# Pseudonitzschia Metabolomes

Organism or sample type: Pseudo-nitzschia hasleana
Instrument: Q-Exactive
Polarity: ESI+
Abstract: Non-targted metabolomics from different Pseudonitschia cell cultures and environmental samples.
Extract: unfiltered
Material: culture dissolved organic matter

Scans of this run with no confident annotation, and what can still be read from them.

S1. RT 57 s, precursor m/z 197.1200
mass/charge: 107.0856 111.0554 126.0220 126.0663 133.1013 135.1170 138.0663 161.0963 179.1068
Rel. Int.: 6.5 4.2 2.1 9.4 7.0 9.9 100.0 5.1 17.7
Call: Composition C11H17O3+; not identified further.

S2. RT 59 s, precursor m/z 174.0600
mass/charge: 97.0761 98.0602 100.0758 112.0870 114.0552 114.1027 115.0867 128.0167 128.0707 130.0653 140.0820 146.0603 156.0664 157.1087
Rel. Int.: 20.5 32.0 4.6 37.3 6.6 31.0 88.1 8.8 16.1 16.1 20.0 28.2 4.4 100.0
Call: Fragments with one fitting formula: 128.0707 C6H10NO2+, 114.0552 C5H8NO2+, 98.0602 C5H8NO+.

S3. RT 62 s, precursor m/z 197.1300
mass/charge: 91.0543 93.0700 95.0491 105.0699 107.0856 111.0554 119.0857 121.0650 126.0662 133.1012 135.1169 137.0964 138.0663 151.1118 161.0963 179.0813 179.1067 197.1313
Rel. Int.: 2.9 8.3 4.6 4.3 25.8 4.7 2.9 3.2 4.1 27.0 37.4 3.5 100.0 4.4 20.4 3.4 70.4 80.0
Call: Fragments with one fitting formula: 135.1169 C10H15+, 133.1012 C10H13+, 107.0856 C8H11+, 93.0700 C7H9+.

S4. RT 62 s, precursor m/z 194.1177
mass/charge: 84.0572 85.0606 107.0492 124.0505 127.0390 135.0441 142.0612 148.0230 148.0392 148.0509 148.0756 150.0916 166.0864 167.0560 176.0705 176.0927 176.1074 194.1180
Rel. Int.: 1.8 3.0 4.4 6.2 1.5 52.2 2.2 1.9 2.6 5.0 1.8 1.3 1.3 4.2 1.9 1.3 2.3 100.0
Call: Composition C11H16NO2+; not identified further. This scan alone may not settle the call. (p = 0.98).
Peak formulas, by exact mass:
107.0492 C7H7O+
135.0441 C8H7O2+
176.1074 C11H14NO+
194.1180 precursor

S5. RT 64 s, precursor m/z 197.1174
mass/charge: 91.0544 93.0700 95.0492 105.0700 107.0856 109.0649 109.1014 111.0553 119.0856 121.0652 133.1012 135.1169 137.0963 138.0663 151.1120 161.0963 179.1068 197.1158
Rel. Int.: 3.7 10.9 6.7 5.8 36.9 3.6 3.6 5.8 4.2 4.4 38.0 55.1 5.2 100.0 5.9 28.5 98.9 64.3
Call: Neutral losses: H2O to 179.1068, 2 H2O to 161.0963, CH2O2 + H2O to 133.1012. Fragments with one fitting formula: 151.1120 C10H15O+, 138.0663 C6H8N3O+, 137.0963 C9H13O+, 135.1169 C10H15+, 133.1012 C10H13+, 107.0856 C8H11+, 105.0700 C8H9+, 95.0492 C6H7O+, 93.0700 C7H9+.

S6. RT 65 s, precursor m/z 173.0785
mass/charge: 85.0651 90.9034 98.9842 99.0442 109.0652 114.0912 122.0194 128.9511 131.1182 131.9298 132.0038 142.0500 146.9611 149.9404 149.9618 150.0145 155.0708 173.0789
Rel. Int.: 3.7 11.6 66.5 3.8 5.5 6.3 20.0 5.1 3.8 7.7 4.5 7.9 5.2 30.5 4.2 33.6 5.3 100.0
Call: Ion formula probably C6H14NaO4+. This scan alone may not settle the call. Much of the strong signal is not assigned to this ion.

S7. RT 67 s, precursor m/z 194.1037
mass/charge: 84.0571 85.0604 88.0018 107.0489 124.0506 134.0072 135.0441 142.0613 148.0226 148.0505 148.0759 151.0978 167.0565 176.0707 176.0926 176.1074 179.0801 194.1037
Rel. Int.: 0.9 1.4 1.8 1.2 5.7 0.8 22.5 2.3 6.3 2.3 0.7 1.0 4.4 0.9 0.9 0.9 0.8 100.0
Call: C8H12N5O+; most likely C8H11N5O as [M+H]+. No structure assigned.

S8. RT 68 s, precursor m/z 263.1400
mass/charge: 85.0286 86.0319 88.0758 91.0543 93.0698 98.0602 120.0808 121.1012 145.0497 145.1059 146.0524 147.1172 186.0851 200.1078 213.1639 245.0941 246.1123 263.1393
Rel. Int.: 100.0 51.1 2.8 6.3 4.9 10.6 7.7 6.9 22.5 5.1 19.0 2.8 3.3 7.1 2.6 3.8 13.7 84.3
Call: Fragments with one fitting formula: 121.1012 C9H13+, 120.0808 C8H10N+, 98.0602 C5H8NO+, 91.0543 C7H7+, 85.0286 C4H5O2+.
